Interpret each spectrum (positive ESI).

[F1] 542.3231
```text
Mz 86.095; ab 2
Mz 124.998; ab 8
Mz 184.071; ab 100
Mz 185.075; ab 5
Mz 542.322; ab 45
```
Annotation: Peaks explained: 184.071 C5H15NO4P+, 124.998 C2H6O4P+. The ion is C28H49NO7P+. Likely class: Glycerophospholipids. Estimated probability 1.00. RT = 403 s

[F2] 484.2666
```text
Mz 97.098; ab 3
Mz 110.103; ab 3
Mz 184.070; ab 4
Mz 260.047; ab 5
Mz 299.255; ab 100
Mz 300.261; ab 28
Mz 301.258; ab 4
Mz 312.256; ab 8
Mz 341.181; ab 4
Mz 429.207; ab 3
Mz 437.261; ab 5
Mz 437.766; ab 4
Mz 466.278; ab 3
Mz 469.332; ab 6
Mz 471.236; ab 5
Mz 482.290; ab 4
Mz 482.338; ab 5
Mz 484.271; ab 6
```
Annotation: Tentative composition C21H43NO9P+. Likely class: Glycerophospholipids. Estimated probability 0.64. RT = 403 s

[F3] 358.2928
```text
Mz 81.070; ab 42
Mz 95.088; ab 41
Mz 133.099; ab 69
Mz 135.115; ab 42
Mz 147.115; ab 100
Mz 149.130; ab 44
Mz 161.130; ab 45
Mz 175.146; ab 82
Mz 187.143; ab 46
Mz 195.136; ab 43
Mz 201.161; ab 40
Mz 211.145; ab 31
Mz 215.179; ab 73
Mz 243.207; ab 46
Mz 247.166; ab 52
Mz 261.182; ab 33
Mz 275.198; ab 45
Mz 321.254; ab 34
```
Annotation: Tentative composition C20H40NO4+. The call may need more than this one scan. Estimated probability 0.54. RT = 402 s

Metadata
Organism: Mus musculus
Instrument: maXis
Preparation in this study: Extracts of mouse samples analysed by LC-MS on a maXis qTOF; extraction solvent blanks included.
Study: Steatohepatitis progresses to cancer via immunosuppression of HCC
